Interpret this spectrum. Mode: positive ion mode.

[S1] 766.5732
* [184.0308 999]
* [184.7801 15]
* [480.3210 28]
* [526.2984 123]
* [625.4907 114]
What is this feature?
Ion formula probably C44H81NO7P+. This scan alone may not settle the call. (p = 0.74). tR 1173 s.

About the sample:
Source: Homo sapiens
Instrument: LTQ Velos ETD
This injection: clinical group: undiagnosed disease network participant (proband or relative); material: blood plasma; method: LC-MS/MS lipidomics, positive mode
Data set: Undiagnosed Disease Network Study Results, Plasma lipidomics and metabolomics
